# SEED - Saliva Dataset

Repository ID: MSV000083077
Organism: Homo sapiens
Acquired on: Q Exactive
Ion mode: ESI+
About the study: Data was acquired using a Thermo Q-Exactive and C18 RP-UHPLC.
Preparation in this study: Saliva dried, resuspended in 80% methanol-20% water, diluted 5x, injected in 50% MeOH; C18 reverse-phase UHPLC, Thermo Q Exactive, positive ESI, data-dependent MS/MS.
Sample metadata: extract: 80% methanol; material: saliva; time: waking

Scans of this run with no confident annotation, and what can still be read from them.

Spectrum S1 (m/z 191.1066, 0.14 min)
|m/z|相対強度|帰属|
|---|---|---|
|58.0656|314||
|84.9599|154||
|107.0490|52|C7H7O+ (loss of C5H8O)|
|135.0442|1000|C8H7O2+ (loss of C4H8)|
|147.0805|44|C10H11O+ (loss of C2H4O)|
|175.0393|45||
|188.9252|92||
-> Tentative composition C12H15O2+.

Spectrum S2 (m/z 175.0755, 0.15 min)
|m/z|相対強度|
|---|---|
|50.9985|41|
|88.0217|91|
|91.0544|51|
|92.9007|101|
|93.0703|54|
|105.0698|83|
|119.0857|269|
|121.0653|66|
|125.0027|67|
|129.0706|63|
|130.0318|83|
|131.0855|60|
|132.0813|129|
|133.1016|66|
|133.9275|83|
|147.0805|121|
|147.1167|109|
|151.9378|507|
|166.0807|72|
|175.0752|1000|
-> Tentative composition C11H11O2+.

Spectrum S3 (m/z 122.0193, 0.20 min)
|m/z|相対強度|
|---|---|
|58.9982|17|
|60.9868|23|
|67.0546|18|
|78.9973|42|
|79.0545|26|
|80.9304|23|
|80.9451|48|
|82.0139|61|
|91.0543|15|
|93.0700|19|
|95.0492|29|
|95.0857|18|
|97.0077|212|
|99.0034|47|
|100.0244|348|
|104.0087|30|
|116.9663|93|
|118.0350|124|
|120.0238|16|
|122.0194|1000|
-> Likely magnesium adduct ion: MgC3H7O2Na+.

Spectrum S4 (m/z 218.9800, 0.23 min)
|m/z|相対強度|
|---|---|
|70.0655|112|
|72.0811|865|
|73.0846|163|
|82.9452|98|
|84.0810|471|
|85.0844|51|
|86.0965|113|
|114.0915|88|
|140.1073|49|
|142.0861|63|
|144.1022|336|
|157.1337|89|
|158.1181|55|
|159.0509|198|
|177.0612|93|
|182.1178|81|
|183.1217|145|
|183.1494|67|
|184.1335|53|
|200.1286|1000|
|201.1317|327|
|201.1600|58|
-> Formula: undetermined. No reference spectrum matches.

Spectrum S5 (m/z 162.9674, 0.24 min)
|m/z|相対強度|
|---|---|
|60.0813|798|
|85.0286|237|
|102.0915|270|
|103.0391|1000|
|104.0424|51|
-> Reads as inorganic or metal-containing ion. This scan alone may not settle the call.

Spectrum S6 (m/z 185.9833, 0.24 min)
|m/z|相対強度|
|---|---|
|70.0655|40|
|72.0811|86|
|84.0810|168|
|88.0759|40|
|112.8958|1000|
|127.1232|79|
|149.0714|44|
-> Formula: undetermined. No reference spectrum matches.

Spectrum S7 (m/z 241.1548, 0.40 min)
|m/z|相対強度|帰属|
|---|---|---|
|55.0548|51|C4H7+ (loss of C8H14N2O3)|
|58.0656|26|C3H8N+ (loss of C9H13NO3)|
|70.0656|61|C4H8N+ (loss of C8H13NO3)|
|72.0811|49|C4H10N+ (loss of C8H11NO3)|
|83.0491|25|C5H7O+ (loss of C7H14N2O2)|
|84.0446|40|C4H6NO+ (loss of C8H15NO2)|
|84.0810|49|C5H10N+ (loss of C7H11NO3)|
|95.0604|16|C5H7N2+ (loss of C7H14O3)|
|99.0918|16|C5H11N2+ (loss of C7H10O3)|
|100.0757|17|C5H10NO+ (loss of C7H11NO2)|
|101.0600|86|C5H9O2+ (loss of C7H12N2O)|
|123.0554|112|C6H7N2O+ (loss of C6H14O2)|
|124.0394|40|C6H6NO2+ (loss of C6H15NO)|
|128.1073|21|C7H14NO+ (loss of C5H7NO2)|
|141.0660|79|C6H9N2O2+ (loss of C6H12O)|
|144.1018|25|C7H14NO2+ (loss of C5H7NO)|
|152.0708|21|C8H10NO2+ (loss of C4H11NO)|
|172.9530|26||
|181.0476|18||
|181.0976|18|C9H13N2O2+ (loss of C3H8O)|
|195.1136|16|C10H15N2O2+ (loss of C2H6O)|
|196.0972|21|C10H14NO3+ (loss of C2H7N)|
|205.0980|24||
|206.0813|21||
|223.1082|135||
|223.1446|16|C12H19N2O2+ (loss of H2O)|
|224.0922|96||
|241.1552|1000|C12H21N2O3+ (precursor)|
-> Composition C12H21N2O3+; not identified further. This ion alone may not settle the call.

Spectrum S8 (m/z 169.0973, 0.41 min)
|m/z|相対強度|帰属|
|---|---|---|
|69.0452|61|C3H5N2+ (loss of C5H8O2)|
|70.0655|165|C4H8N+ (loss of C4H5NO2)|
|72.0811|55|C4H10N+ (loss of C4H3NO2)|
|98.0350|44||
|109.0762|373|C6H9N2+ (loss of C2H4O2)|
|123.0916|105|C7H11N2+ (loss of CH2O2)|
|124.0758|46|C7H10NO+ (loss of CH3NO)|
|126.0299|170||
|126.0548|40|C6H8NO2+ (loss of C2H5N)|
|128.9507|45||
|137.0711|107|C7H9N2O+ (loss of CH4O)|
|141.0408|401||
|151.0868|988|C8H11N2O+ (loss of H2O)|
|152.0094|103||
|152.0705|69|C8H10NO2+ (loss of NH3)|
|152.0905|44||
|169.0973|1000|C8H13N2O2+ (precursor)|
-> C8H13N2O2+; most likely C8H12N2O2 as [M+H]+. No structure assigned.
